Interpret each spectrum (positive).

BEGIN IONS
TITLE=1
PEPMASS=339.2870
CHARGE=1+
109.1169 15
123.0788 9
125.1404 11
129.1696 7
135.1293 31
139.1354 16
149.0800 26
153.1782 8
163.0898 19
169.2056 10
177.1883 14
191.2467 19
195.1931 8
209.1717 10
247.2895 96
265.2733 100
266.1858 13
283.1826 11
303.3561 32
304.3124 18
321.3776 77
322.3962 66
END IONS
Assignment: Ion formula probably C21H39O3+. A better scan would help confirm this. Some main peaks are unassigned, so the spectrum may be mixed. It comes off at 5376 s.

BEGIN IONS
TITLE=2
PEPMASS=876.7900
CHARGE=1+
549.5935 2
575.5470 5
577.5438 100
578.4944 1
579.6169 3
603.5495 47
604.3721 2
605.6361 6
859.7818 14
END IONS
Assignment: Ion formula probably C55H106NO6+. It comes off at 5386 s.
Fragment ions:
- 603.5495 = C36H75O6+

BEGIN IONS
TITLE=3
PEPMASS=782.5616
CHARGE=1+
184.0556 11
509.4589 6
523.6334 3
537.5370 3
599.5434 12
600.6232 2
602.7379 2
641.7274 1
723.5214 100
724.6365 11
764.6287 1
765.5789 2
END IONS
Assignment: Probably PC 34:1, C42H82NO8P, as [M+Na]+. A better scan would help confirm this. It comes off at 5389 s.
Fragment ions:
- 509.4589 = C32H61O4+
- 184.0556 = C6H11NNaO4+

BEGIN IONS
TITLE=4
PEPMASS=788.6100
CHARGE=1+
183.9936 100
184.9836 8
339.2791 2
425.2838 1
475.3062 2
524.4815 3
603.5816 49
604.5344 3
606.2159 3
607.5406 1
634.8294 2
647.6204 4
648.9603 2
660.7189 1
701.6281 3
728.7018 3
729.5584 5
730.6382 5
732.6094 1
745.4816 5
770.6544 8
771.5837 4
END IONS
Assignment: A weak lead: PC 36:1, C44H86NO8P, [M+H]+. A better scan would help confirm this. It comes off at 5398 s.
Fragment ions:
- 603.5816 = C37H80O3P+
- 184.9836 = C3H6O7P+

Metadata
Sample origin: Homo sapiens
Acquired on: LTQ Orbitrap Velos
Preparation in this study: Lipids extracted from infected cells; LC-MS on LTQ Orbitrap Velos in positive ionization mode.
Time: 60 h post-infection
Method: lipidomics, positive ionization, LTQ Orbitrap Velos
Dose: MOI 5
Strain: 2B4
Treatment: icSARS-CoV infection
Material: cells
Project: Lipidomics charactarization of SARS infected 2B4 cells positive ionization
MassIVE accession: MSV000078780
